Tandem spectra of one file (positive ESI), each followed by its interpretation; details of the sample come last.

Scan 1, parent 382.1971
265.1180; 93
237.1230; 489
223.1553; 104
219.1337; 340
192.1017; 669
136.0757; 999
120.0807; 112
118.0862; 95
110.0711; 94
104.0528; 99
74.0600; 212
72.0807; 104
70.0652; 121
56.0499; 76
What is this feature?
Fragments: 192.1017 C11H14NO2+, 136.0757 C8H10NO+. Tentatively Tyr-Thr-Val, CC(C)C(NC(=O)C(NC(=O)C(N)Cc1ccc(O)cc1)C(C)O)C(=O)O or a related isomer (C18H27N3O6, [M+H]+). Class: Carboxylic acids and derivatives. It comes off at 164 s.
Structure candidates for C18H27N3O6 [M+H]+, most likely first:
- Tyr-Thr-Val, CC(C)C(NC(=O)C(NC(=O)C(N)Cc1ccc(O)cc1)C(C)O)C(=O)O, p=56%
- none of these, p=44%

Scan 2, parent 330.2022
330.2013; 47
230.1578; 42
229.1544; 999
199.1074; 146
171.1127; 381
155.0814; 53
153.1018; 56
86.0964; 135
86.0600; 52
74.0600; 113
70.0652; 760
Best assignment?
Fragment formulas: 229.1544 C11H21N2O3+, 199.1074 C9H15N2O3+, 171.1127 C8H15N2O2+, 70.0652 C4H8N+. Ion C15H28N3O5+, likely [M+H]+ of C15H27N3O5; structure open. It comes off at 165 s.
Structure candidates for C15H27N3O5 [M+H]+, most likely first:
- Thr-Pro-Ile, CCC(C)C(NC(=O)C1CCCN1C(=O)C(N)C(C)O)C(=O)O, p=27%
- Thr-Pro-Leu, CC(C)CC(NC(=O)C1CCCN1C(=O)C(N)C(C)O)C(=O)O, p=15%
- none of these, p=58%

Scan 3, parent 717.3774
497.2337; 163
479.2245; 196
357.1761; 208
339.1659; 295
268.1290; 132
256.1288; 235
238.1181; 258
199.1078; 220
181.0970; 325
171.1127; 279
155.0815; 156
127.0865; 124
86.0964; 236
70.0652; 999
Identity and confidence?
Fragment formulas: 256.1288 C11H18N3O4+, 238.1181 C11H16N3O3+, 181.0970 C9H13N2O2+, 171.1127 C8H15N2O2+, 86.0964 C5H12N+, 70.0652 C4H8N+. Best ion formula, uncertain: C30H53N8O12+. It comes off at 167 s.

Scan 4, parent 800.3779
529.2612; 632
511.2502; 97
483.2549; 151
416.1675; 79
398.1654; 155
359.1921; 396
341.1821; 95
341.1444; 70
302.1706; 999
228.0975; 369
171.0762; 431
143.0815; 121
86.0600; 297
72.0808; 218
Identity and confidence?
Fragments: 302.1706 C13H24N3O5+, 228.0975 C9H14N3O4+, 171.0762 C7H11N2O3+. Best ion formula, uncertain: C33H54N9O14+. It comes off at 169 s.

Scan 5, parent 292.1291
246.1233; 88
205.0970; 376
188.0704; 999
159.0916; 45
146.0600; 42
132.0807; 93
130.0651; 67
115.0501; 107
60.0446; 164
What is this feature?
Main product ions: 205.0970 C11H13N2O2+, 188.0704 C11H10NO2+, 60.0446 C2H6NO+. [M+H]+ of C14H17N3O4; probably NC(CO)C(=O)NC(Cc1c[nH]c2ccccc12)C(=O)O or a near isomer. It comes off at 169 s.
Structure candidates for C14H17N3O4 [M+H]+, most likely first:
- NC(CO)C(=O)NC(Cc1c[nH]c2ccccc12)C(=O)O, p=73%
- none of these, p=27%

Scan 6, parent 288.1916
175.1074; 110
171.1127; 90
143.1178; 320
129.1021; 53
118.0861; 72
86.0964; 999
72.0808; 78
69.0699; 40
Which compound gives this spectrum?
Fragments: 143.1178 C7H15N2O+, 86.0964 C5H12N+. Tentatively Ile-Gly-Val, CCC(C)C(N)C(=O)NCC(=O)NC(C(=O)O)C(C)C or a related isomer (C13H25N3O4, [M+H]+). Class: Polypeptides. It comes off at 171 s.
Structure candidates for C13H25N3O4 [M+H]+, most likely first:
- Ile-Gly-Val, CCC(C)C(N)C(=O)NCC(=O)NC(C(=O)O)C(C)C, p=57%
- Leu-Gly-Val, CC(C)CC(N)C(=O)NCC(=O)NC(C(=O)O)C(C)C, p=6%
- none of these, p=37%

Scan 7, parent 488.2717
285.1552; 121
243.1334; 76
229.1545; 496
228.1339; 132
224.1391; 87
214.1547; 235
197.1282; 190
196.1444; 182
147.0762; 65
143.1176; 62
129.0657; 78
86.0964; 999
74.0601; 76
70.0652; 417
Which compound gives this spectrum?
Ion C21H38N5O8+, likely [M+H]+ of C21H37N5O8; structure open. This scan alone may not settle the call. It comes off at 171 s.

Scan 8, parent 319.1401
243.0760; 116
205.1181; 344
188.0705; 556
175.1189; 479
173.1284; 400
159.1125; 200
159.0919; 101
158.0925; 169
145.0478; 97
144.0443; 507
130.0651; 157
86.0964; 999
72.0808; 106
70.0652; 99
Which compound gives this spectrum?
Assigned ions: 188.0705 C11H10NO2+, 86.0964 C5H12N+. [M+H]+ of C15H18N4O4; probably Asn-Trp, NC(=O)CC(N)C(=O)NC(Cc1c[nH]c2ccccc12)C(=O)O or a near isomer. It comes off at 171 s.
Structure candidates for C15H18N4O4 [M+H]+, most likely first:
- Asn-Trp, NC(=O)CC(N)C(=O)NC(Cc1c[nH]c2ccccc12)C(=O)O, p=71%
- none of these, p=29%

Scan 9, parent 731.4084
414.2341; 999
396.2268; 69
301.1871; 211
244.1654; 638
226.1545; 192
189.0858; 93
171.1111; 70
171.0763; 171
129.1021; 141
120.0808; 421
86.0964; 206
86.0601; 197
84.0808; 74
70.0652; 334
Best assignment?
Assigned ions: 414.2341 C18H32N5O6+, 244.1654 C11H22N3O3+, 120.0808 C8H10N+, 70.0652 C4H8N+. Ion C35H55N8O9+, likely [M+H]+ of C35H54N8O9; structure open. It comes off at 171 s.

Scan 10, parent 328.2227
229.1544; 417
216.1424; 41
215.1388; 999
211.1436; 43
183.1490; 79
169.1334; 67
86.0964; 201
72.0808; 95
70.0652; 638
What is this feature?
Main product ions: 229.1544 C11H21N2O3+, 215.1388 C10H19N2O3+, 183.1490 C10H19N2O+, 86.0964 C5H12N+, 72.0808 C4H10N+, 70.0652 C4H8N+. Tentatively CCC(C)C(NC(=O)C1CCCN1C(=O)C(N)C(C)C)C(=O)O or a related isomer (C16H29N3O4, [M+H]+). It comes off at 175 s.
Structure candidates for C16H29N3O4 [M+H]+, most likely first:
- Ile-Pro-Val, CCC(C)C(N)C(=O)N1CCCC1C(=O)NC(C(=O)O)C(C)C, p=28%
- Leu-Pro-Val, CC(C)CC(N)C(=O)N1CCCC1C(=O)NC(C(=O)O)C(C)C, p=10%
- CCC(C)C(NC(=O)C1CCCN1C(=O)C(N)C(C)C)C(=O)O, p=3%
- none of these, p=59%

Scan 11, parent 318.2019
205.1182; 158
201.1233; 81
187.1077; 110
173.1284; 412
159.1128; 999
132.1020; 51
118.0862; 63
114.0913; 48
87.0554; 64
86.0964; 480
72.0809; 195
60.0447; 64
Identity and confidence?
Fragment formulas: 205.1182 C8H17N2O4+, 187.1077 C8H15N2O3+, 173.1284 C8H17N2O2+, 159.1128 C7H15N2O2+, 86.0964 C5H12N+, 72.0809 C4H10N+. Tentatively Ser-Val-Leu, CC(C)CC(NC(=O)C(NC(=O)C(N)CO)C(C)C)C(=O)O or a related isomer (C14H27N3O5, [M+H]+). It comes off at 176 s.
Structure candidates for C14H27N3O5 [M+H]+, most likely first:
- Ser-Val-Ile, CCC(C)C(NC(=O)C(NC(=O)C(N)CO)C(C)C)C(=O)O, p=20%
- Ser-Val-Leu, CC(C)CC(NC(=O)C(NC(=O)C(N)CO)C(C)C)C(=O)O, p=15%
- Ser-Leu-Val, CC(C)CC(NC(=O)C(N)CO)C(=O)NC(C(=O)O)C(C)C, p=7%
- none of these, p=58%

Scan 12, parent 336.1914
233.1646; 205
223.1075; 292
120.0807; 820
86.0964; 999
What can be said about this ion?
Fragments: 233.1646 C14H21N2O+, 223.1075 C11H15N2O3+, 120.0807 C8H10N+, 86.0964 C5H12N+. Tentatively Leu-Phe-Gly, CC(C)CC(N)C(=O)NC(Cc1ccccc1)C(=O)NCC(=O)O or a related isomer (C17H25N3O4, [M+H]+). It comes off at 178 s.
Structure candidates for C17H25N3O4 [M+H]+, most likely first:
- Leu-Phe-Gly, CC(C)CC(N)C(=O)NC(Cc1ccccc1)C(=O)NCC(=O)O, p=38%
- Ile-Phe-Gly, CCC(C)C(N)C(=O)NC(Cc1ccccc1)C(=O)NCC(=O)O, p=7%
- none of these, p=55%

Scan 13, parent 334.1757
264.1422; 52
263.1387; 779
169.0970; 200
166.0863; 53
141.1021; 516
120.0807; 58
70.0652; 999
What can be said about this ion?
Assigned ions: 263.1387 C14H19N2O3+, 70.0652 C4H8N+. [M+H]+ of C17H23N3O4; probably Ala-Pro-Phe, CC(N)C(=O)N1CCCC1C(=O)NC(Cc1ccccc1)C(=O)O or a near isomer. It comes off at 179 s.
Structure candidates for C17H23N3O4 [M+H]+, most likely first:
- Ala-Pro-Phe, CC(N)C(=O)N1CCCC1C(=O)NC(Cc1ccccc1)C(=O)O, p=74%
- none of these, p=26%

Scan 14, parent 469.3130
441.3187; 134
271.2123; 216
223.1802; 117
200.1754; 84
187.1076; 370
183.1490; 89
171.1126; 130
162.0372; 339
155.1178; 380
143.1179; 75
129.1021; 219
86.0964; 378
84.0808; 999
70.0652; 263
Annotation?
Losses from the precursor: CO to 441.3187. Main product ions: 155.1178 C8H15N2O+, 84.0808 C5H10N+. Ion C22H41N6O5+, likely [M+H]+ of C22H40N6O5; structure open. It comes off at 180 s.

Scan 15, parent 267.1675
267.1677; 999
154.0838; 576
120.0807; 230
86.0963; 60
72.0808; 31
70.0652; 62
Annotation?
Fragments: 154.0838 C6H13NNaO2+, 120.0807 C8H10N+, 86.0963 C5H12N+, 72.0808 C4H10N+, 70.0652 C4H8N+. Tentatively Leucylleucine, CC(C)CC(N)C(=O)NC(CC(C)C)C(=O)O or a related isomer (C12H24N2O3, [M+Na]+). It comes off at 180 s.
Structure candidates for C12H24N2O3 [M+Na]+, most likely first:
- Isoleucylisoleucine, CCC(C)C(N)C(=O)NC(C(=O)O)C(C)CC, p=6%
- H-Ile-Leu-OH, CCC(C)C(N)C(=O)NC(CC(C)C)C(=O)O, p=4%
- Leucylleucine, CC(C)CC(N)C(=O)NC(CC(C)C)C(=O)O, p=4%
- none of these, p=86%

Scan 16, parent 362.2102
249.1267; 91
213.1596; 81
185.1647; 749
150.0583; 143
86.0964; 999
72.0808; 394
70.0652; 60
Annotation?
Main product ions: 185.1647 C10H21N2O+, 150.0583 C5H12NO2S+, 86.0964 C5H12N+, 72.0808 C4H10N+. Ion C16H32N3O4S+, likely [M+H]+ of C16H31N3O4S; structure open. It comes off at 183 s.
Structure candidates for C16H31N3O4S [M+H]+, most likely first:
- Ile-Val-Met, CCC(C)C(N)C(=O)NC(C(=O)NC(CCSC)C(=O)O)C(C)C, p=19%
- Leu-Val-Met, CSCCC(NC(=O)C(NC(=O)C(N)CC(C)C)C(C)C)C(=O)O, p=5%
- Val-Ile-Met, CCC(C)C(NC(=O)C(N)C(C)C)C(=O)NC(CCSC)C(=O)O, p=4%
- none of these, p=72%

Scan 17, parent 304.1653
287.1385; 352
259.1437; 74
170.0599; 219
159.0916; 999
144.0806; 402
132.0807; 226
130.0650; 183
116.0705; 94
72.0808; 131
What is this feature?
Losses from the precursor: NH3 to 287.1385. [M+H]+ of C16H21N3O3; probably tryptophylvaline, CC(C)C(NC(=O)C(N)Cc1c[nH]c2ccccc12)C(=O)O or a near isomer. Class: Carboxylic acids and derivatives. It comes off at 183 s.
Structure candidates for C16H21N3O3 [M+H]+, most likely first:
- tryptophylvaline, CC(C)C(NC(=O)C(N)Cc1c[nH]c2ccccc12)C(=O)O, p=75%
- none of these, p=25%

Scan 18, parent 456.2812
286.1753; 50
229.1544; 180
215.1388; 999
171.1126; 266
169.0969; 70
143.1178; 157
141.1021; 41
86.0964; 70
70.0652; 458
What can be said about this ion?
Fragments: 215.1388 C10H19N2O3+, 70.0652 C4H8N+. Tentatively CC(N)C(=O)NC(C)C(=O)N1CCCC1C(=O)NC(C(=O)NC(C(=O)O)C(C)C)C(C)C or a related isomer (C21H37N5O6, [M+H]+). It comes off at 185 s.

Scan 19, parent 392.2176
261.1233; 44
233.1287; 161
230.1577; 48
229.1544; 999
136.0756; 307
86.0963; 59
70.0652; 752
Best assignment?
Peaks explained: 261.1233 C14H17N2O3+, 233.1287 C13H17N2O2+, 229.1544 C11H21N2O3+, 136.0756 C8H10NO+, 86.0963 C5H12N+, 70.0652 C4H8N+. Tentatively Tyr-Pro-Ile, CCC(C)C(NC(=O)C1CCCN1C(=O)C(N)Cc1ccc(O)cc1)C(=O)O or a related isomer (C20H29N3O5, [M+H]+). It comes off at 185 s.
Structure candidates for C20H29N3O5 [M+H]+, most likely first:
- Tyr-Pro-Ile, CCC(C)C(NC(=O)C1CCCN1C(=O)C(N)Cc1ccc(O)cc1)C(=O)O, p=19%
- Tyr-Pro-Leu, CC(C)CC(NC(=O)C1CCCN1C(=O)C(N)Cc1ccc(O)cc1)C(=O)O, p=18%
- none of these, p=63%

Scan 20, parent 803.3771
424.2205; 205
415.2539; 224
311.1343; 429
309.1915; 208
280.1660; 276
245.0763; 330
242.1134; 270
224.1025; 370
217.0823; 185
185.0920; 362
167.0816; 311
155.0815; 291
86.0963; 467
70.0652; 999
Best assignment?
Main product ions: 245.0763 C9H13N2O6+, 224.1025 C10H14N3O3+, 185.0920 C8H13N2O3+, 167.0816 C8H11N2O2+, 86.0963 C5H12N+, 70.0652 C4H8N+. Ion C33H55N8O15+, likely [M+H]+ of C33H54N8O15; structure open. It comes off at 185 s.

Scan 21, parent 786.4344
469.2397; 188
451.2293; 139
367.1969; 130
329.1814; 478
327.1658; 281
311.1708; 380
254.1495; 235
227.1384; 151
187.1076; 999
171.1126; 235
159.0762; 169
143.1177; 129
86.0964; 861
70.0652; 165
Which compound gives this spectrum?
Fragment formulas: 254.1495 C12H20N3O3+, 187.1076 C8H15N2O3+, 171.1126 C8H15N2O2+, 159.0762 C6H11N2O3+, 86.0964 C5H12N+, 70.0652 C4H8N+. Best ion formula, uncertain: C34H60N9O12+. It comes off at 185 s.

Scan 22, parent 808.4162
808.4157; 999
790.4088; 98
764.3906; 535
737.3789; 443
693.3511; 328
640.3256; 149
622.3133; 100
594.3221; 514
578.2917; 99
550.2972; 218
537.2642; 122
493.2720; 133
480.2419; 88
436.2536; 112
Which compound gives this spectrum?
Peaks explained: 790.4088 C34H57N9NaO11+, 737.3789 C31H54N8NaO11+. Best ion formula, uncertain: C34H59N9NaO12+. It comes off at 186 s.

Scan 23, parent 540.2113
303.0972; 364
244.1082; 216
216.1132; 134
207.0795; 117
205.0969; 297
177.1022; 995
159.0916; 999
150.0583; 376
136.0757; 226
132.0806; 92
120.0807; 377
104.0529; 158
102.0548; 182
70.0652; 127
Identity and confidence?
Ion C23H34N5O8S+, likely [M+H]+ of C23H33N5O8S; structure open. This scan alone may not settle the call. It comes off at 187 s.
Structure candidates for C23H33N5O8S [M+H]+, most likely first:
- CSCCC(NC(=O)CNC(=O)C(CCC(=O)O)NC(=O)C(Cc1ccccc1)NC(=O)CN)C(=O)O (in silico), p=19%
- none of these, p=81%

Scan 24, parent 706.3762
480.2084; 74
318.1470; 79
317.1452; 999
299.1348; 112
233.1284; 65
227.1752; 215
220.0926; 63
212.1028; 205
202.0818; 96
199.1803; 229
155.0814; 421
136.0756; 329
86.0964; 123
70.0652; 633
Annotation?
Small ions: 155.0814 C7H11N2O2+, 136.0756 C8H10NO+, 86.0964 C5H12N+, 70.0652 C4H8N+. Often a marker: 136.0756 (tyrosine immonium), 70.0652 (proline immonium); isomers are possible. No formula scored well. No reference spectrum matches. It comes off at 187 s.

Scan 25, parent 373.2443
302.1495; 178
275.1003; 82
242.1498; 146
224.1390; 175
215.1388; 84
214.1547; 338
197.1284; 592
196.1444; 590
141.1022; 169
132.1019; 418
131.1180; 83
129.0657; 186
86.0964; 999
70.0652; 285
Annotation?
Fragments: 214.1547 C10H20N3O2+, 197.1284 C10H17N2O2+, 196.1444 C10H18N3O+, 132.1019 C6H14NO2+, 86.0964 C5H12N+, 70.0652 C4H8N+. Tentatively Gln-Leu-Ile, CCC(C)C(NC(=O)C(CC(C)C)NC(=O)C(N)CCC(N)=O)C(=O)O or a related isomer (C17H32N4O5, [M+H]+). It comes off at 188 s.
Structure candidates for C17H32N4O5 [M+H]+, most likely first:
- Gln-Ile-Leu, CCC(C)C(NC(=O)C(N)CCC(N)=O)C(=O)NC(CC(C)C)C(=O)O, p=8%
- Gln-Leu-Ile, CCC(C)C(NC(=O)C(CC(C)C)NC(=O)C(N)CCC(N)=O)C(=O)O, p=5%
- Gln-Leu-Leu, CC(C)CC(NC(=O)C(CC(C)C)NC(=O)C(N)CCC(N)=O)C(=O)O, p=5%
- none of these, p=82%

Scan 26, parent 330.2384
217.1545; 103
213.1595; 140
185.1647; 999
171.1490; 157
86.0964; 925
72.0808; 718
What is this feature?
Peaks explained: 185.1647 C10H21N2O+, 171.1490 C9H19N2O+, 86.0964 C5H12N+, 72.0808 C4H10N+. Ion C16H32N3O4+, likely [M+H]+ of C16H31N3O4; structure open. It comes off at 188 s.
Structure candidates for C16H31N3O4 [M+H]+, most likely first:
- Leu-Val-Val, CC(C)CC(N)C(=O)NC(C(=O)NC(C(=O)O)C(C)C)C(C)C, p=11%
- Ile-Val-Val, CCC(C)C(N)C(=O)NC(C(=O)NC(C(=O)O)C(C)C)C(C)C, p=5%
- Val-Ile-Val, CCC(C)C(NC(=O)C(N)C(C)C)C(=O)NC(C(=O)O)C(C)C, p=5%
- Val-Leu-Val, CC(C)CC(NC(=O)C(N)C(C)C)C(=O)NC(C(=O)O)C(C)C, p=3%
- none of these, p=76%

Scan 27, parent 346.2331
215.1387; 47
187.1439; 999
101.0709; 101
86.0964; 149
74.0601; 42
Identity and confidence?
Main product ions: 215.1387 C10H19N2O3+, 187.1439 C9H19N2O2+, 101.0709 C4H9N2O+, 86.0964 C5H12N+. Tentatively Thr-Leu-Ile, CCC(C)C(NC(=O)C(CC(C)C)NC(=O)C(N)C(C)O)C(=O)O or a related isomer (C16H31N3O5, [M+H]+). It comes off at 190 s.
Structure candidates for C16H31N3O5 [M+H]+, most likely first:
- Thr-Ile-Ile, CCC(C)C(NC(=O)C(NC(=O)C(N)C(C)O)C(C)CC)C(=O)O, p=13%
- Thr-Ile-Leu, CCC(C)C(NC(=O)C(N)C(C)O)C(=O)NC(CC(C)C)C(=O)O, p=7%
- Thr-Leu-Ile, CCC(C)C(NC(=O)C(CC(C)C)NC(=O)C(N)C(C)O)C(=O)O, p=5%
- none of these, p=75%

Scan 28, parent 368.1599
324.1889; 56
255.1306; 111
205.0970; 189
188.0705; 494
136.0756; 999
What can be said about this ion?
Assigned ions: 205.0970 C11H13N2O2+, 188.0705 C11H10NO2+, 136.0756 C8H10NO+. [M+H]+ of C20H21N3O4; probably YW dipeptide, NC(Cc1ccc(O)cc1)C(=O)NC(Cc1c[nH]c2ccccc12)C(=O)O or a near isomer. Class: Carboxylic acids and derivatives. It comes off at 191 s.
Structure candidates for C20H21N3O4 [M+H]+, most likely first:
- YW dipeptide, NC(Cc1ccc(O)cc1)C(=O)NC(Cc1c[nH]c2ccccc12)C(=O)O, p=74%
- none of these, p=26%

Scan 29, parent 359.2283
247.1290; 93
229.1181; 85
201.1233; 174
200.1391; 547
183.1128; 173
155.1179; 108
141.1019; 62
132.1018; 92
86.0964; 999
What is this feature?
Main product ions: 200.1391 C9H18N3O2+, 86.0964 C5H12N+. Tentatively Asn-Leu-Ile, CCC(C)C(NC(=O)C(CC(C)C)NC(=O)C(N)CC(N)=O)C(=O)O or a related isomer (C16H30N4O5, [M+H]+). It comes off at 192 s.

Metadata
Source given for the study: Mammalia
Mass spectrometer: Q Exactive
Material: in vitro digested food
Method: LC-MS/MS, Q Exactive, DDA
Extract: 50% methanol
Title: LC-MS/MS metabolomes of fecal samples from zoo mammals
Keywords: Feces
MassIVE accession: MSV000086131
